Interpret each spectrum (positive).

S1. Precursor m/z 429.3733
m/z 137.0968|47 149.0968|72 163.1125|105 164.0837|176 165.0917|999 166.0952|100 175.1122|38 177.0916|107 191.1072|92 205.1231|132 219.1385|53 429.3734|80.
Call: Likely formula C29H48O2 ([M+H]+, ion C29H49O2+). Likely class: Prenol lipids. Retention time: 10.9 min.
Chance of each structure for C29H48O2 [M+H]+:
  C=C(C)CCCC(C)CCCC(C)CCCC1(C)CCc2c(C)c(O)c(C)c(C)c2O1 (0.30)
  C=C(C)C(CCC(C)CCCC(C)C)CCC1(C)CCc2c(C)c(O)c(C)c(C)c2O1 (0.03)
  not listed (0.67)
Annotated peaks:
  m/z 429.3734 C29H49O2+ precursor
  m/z 219.1385 C14H19O2+
  m/z 205.1231 C13H17O2+
  m/z 191.1072 C12H15O2+
  m/z 177.0916 C11H13O2+
  m/z 165.0917 C10H13O2+
  m/z 164.0837 C10H12O2+•
  m/z 163.1125 C11H15O+
  m/z 149.0968 C10H13O+
  m/z 137.0968 C9H13O+

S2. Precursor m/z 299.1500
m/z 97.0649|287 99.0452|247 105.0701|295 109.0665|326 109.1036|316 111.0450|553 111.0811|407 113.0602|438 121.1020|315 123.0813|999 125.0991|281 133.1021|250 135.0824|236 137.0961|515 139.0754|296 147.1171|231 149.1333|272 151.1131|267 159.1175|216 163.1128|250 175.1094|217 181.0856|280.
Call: Ion formula probably C15H23O6+. Retention time: 10.7 min.
Annotated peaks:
  m/z 181.0856 C10H13O3+
  m/z 163.1128 C11H15O+
  m/z 159.1175 C12H15+
  m/z 149.1333 C11H17+
  m/z 147.1171 C11H15+
  m/z 139.0754 C8H11O2+
  m/z 137.0961 C9H13O+
  m/z 133.1021 C10H13+
  m/z 121.1020 C9H13+
  m/z 113.0602 C6H9O2+
  m/z 111.0811 C7H11O+
  m/z 111.0450 C6H7O2+
  m/z 105.0701 C8H9+
  m/z 99.0452 C5H7O2+
  m/z 97.0649 C6H9O+

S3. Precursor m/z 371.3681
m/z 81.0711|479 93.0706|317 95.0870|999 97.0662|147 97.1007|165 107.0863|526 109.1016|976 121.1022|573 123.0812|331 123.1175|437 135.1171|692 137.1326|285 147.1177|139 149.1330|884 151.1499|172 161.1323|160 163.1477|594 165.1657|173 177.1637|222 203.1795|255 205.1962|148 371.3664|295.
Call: Ion formula C27H47+; adduct and structure open. Likely class: Steroids and steroid derivatives. Retention time: 11.1 min.
Annotated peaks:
  m/z 371.3664 C27H47+ precursor
  m/z 205.1962 C15H25+
  m/z 203.1795 C15H23+
  m/z 177.1637 C13H21+
  m/z 163.1477 C12H19+
  m/z 161.1323 C12H17+
  m/z 149.1330 C11H17+
  m/z 147.1177 C11H15+
  m/z 137.1326 C10H17+
  m/z 135.1171 C10H15+
  m/z 123.1175 C9H15+
  m/z 121.1022 C9H13+
  m/z 109.1016 C8H13+
  m/z 107.0863 C8H11+
  m/z 97.1007 C7H13+
  m/z 93.0706 C7H9+

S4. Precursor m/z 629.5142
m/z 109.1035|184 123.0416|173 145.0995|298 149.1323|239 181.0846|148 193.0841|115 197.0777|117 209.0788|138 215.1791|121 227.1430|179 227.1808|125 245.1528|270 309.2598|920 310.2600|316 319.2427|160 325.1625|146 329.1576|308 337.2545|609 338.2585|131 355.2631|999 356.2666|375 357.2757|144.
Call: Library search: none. No confident formula. Small ions: 149.1323 C11H17+. Retention time: 11.1 min.

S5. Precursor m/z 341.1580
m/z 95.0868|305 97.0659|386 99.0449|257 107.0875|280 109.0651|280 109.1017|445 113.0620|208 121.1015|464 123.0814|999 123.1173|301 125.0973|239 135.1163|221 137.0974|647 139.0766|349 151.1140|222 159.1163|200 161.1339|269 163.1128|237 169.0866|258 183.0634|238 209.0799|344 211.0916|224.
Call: Ion formula probably C15H26NaO7+. Another ion of the same compound would help confirm this. Retention time: 10.9 min.
Annotated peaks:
  m/z 183.0634 C7H12NaO4+
  m/z 169.0866 C9H13O3+
  m/z 163.1128 C11H15O+
  m/z 159.1163 C12H15+
  m/z 135.1163 C10H15+
  m/z 123.1173 C9H15+
  m/z 121.1015 C9H13+
  m/z 109.1017 C8H13+
  m/z 109.0651 C7H9O+
  m/z 99.0449 C5H7O2+
  m/z 97.0659 C6H9O+

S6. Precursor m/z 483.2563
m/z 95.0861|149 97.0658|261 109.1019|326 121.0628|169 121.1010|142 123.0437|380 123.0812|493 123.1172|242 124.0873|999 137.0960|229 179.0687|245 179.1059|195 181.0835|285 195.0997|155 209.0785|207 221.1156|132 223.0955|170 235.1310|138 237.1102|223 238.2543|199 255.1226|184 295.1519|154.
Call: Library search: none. No confident formula. Small ions: 123.1172 C9H15+, 121.1010 C9H13+, 109.1019 C8H13+, 97.0658 C6H9O+, 95.0861 C7H11+. Retention time: 10.8 min.

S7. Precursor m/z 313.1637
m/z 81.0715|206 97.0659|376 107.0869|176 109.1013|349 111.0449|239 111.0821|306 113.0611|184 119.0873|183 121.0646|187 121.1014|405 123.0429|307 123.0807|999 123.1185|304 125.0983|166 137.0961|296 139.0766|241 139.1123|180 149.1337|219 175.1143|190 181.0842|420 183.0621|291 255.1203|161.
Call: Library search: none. No confident formula. Small ions: 139.1123 C9H15O+, 121.1014 C9H13+, 111.0449 C6H7O2+, 109.1013 C8H13+. Retention time: 11.1 min.

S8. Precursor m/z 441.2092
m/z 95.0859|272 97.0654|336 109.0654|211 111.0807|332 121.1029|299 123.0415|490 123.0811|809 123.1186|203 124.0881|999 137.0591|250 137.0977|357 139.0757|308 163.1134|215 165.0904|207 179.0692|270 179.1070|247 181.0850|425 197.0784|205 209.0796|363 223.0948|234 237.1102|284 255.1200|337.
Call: Ion formula probably C20H34NaO9+. A better scan would help confirm this. Retention time: 10.8 min.
Annotated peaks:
  m/z 181.0850 C10H13O3+
  m/z 179.1070 C11H15O2+
  m/z 179.0692 C10H11O3+
  m/z 165.0904 C10H13O2+
  m/z 139.0757 C8H11O2+
  m/z 111.0807 C7H11O+
  m/z 109.0654 C7H9O+
  m/z 97.0654 C6H9O+
  m/z 95.0859 C7H11+

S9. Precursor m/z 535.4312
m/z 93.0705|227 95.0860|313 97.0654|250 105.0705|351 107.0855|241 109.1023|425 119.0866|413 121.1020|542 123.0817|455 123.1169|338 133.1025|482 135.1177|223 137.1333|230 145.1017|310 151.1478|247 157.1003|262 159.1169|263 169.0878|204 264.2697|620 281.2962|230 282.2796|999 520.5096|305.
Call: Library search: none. Ranked ion formulas (unconfirmed): C28H59N2O7+ (73% of fragment height). Small ions: 159.1169 C12H15+, 151.1478 C11H19+, 145.1017 C11H13+, 137.1333 C10H17+, 135.1177 C10H15+, 123.1169 C9H15+, 121.1020 C9H13+, 107.0855 C8H11+, 105.0705 C8H9+, 97.0654 C6H9O+, 95.0860 C7H11+, 93.0705 C7H9+. Retention time: 11.2 min.

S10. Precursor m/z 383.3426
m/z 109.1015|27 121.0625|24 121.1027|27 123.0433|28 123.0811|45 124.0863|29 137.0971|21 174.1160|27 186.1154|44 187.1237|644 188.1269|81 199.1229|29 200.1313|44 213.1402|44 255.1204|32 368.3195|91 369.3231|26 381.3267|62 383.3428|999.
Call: Ion formula probably C26H43N2+. Retention time: 11.0 min.
Annotated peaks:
  m/z 383.3428 C26H43N2+ precursor
  m/z 368.3195 C25H40N2+•
  m/z 199.1229 C13H15N2+
  m/z 187.1237 C12H15N2+
  m/z 109.1015 C8H13+

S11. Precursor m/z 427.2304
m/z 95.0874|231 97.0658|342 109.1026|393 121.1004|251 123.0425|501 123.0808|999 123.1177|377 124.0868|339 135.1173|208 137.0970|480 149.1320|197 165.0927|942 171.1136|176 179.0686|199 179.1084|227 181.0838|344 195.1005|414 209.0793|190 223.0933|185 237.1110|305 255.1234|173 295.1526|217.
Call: Ion formula probably C20H36NaO8+. This spectrum alone may not be enough to confirm it. Retention time: 11.2 min.
Annotated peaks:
  m/z 295.1526 C14H24NaO5+
  m/z 223.0933 C10H16NaO4+
  m/z 195.1005 C11H15O3+
  m/z 181.0838 C8H14NaO3+
  m/z 179.0686 C8H12NaO3+
  m/z 149.1320 C11H17+
  m/z 137.0970 C9H13O+
  m/z 135.1173 C10H15+
  m/z 123.1177 C9H15+
  m/z 121.1004 C9H13+
  m/z 97.0658 C6H9O+

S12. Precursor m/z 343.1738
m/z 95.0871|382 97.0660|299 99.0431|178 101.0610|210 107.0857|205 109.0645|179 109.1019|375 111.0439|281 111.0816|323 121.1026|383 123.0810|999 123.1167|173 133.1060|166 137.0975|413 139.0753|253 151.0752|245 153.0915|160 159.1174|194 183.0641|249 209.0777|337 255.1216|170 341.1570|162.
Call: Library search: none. No confident formula. Small ions: 159.1174 C12H15+, 123.1167 C9H15+, 109.1019 C8H13+, 107.0857 C8H11+. Retention time: 10.8 min.

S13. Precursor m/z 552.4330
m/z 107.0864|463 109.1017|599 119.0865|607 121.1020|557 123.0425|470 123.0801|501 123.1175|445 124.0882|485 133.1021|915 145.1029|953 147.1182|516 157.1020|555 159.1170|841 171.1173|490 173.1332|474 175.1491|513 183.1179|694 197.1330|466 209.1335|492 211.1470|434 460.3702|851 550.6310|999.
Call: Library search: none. No confident formula. Small ions: 173.1332 C13H17+, 171.1173 C13H15+, 159.1170 C12H15+, 157.1020 C12H13+, 133.1021 C10H13+, 123.1175 C9H15+, 121.1020 C9H13+, 119.0865 C9H11+, 109.1017 C8H13+, 107.0864 C8H11+. Retention time: 11.0 min.

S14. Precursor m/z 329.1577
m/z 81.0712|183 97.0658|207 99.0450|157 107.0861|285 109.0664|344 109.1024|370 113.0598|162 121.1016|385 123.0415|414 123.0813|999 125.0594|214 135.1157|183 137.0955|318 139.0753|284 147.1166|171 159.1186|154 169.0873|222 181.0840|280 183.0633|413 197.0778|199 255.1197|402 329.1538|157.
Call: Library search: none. Ranked ion formulas (unconfirmed): C14H26NaO7+ (81% of fragment height). Small ions: 147.1166 C11H15+, 121.1016 C9H13+, 107.0861 C8H11+, 99.0450 C5H7O2+, 97.0658 C6H9O+. Retention time: 11.0 min.

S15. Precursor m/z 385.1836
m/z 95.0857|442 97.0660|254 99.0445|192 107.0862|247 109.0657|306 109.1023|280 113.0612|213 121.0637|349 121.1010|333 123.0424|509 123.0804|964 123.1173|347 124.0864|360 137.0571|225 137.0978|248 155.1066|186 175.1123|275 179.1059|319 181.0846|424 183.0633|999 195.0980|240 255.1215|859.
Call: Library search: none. Ranked ion formulas (unconfirmed): C17H30NaO8+ (88% of fragment height). Small ions: 123.1173 C9H15+, 121.1010 C9H13+, 109.1023 C8H13+, 109.0657 C7H9O+, 107.0862 C8H11+, 99.0445 C5H7O2+, 95.0857 C7H11+. Retention time: 10.8 min.

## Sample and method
Study organism: Homo sapiens
Instrument: maXis
Extract: ethanol
Method: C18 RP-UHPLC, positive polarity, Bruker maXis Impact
Title: CIAO C18-LC-MS/MS Positive Polarity
